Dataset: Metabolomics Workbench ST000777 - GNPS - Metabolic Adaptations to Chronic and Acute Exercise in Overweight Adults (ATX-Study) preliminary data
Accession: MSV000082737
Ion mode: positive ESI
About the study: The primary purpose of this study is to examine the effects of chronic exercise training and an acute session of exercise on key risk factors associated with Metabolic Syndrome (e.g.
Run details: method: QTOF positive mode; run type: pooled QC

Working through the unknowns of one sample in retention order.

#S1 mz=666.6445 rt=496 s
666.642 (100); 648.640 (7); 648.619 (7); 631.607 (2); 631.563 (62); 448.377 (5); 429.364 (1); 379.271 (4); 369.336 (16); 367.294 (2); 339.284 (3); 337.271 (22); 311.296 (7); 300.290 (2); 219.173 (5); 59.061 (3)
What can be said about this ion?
Losses from the precursor: H2O to 648.640. By mass alone: 59.061 C2H7N2+.

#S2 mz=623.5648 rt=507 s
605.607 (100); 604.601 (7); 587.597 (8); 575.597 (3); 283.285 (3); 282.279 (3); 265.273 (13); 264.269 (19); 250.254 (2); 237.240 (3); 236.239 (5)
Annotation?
Ion formula probably C39H75O5+. Much of the strong signal is not assigned to this ion.

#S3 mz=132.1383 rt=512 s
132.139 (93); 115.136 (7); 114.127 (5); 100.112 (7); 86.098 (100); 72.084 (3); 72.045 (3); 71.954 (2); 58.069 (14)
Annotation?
Ion formula probably C7H18NO+. The call may need more than this one scan. Much of the strong signal is not assigned to this ion.

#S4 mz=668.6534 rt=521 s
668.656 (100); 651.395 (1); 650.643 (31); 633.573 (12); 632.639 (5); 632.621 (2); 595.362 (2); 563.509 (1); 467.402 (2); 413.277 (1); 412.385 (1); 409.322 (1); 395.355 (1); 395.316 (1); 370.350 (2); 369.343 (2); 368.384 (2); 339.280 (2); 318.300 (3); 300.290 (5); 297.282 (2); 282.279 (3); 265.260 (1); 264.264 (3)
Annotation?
Ion formula probably C42H86NO4+. The call may need more than this one scan.

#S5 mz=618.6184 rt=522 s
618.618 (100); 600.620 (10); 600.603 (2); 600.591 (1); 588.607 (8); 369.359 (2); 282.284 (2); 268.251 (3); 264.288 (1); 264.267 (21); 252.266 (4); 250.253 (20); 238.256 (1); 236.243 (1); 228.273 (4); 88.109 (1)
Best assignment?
Ion formula C41H80NO2+; adduct and structure open. A better scan would help confirm this.

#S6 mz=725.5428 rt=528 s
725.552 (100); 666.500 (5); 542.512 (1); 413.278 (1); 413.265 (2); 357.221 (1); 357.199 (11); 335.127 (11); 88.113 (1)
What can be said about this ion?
Ion formula probably C47H74NaO4+. This ion alone may not settle the call.

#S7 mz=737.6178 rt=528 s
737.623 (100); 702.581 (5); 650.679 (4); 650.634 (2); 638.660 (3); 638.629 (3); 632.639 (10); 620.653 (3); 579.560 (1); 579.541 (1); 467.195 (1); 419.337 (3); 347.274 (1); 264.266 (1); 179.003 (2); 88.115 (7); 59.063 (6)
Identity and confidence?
Ion formula probably C47H81N2O4+. This ion alone may not settle the call.

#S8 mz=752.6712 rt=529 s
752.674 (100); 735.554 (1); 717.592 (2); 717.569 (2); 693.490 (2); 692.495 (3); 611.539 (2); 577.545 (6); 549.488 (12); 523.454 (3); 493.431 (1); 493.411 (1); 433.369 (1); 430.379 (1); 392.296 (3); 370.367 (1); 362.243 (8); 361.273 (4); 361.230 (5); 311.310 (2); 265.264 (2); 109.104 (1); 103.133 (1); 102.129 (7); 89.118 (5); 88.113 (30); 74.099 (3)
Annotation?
By mass alone: 102.129 C6H16N+, 88.113 C5H14N+.
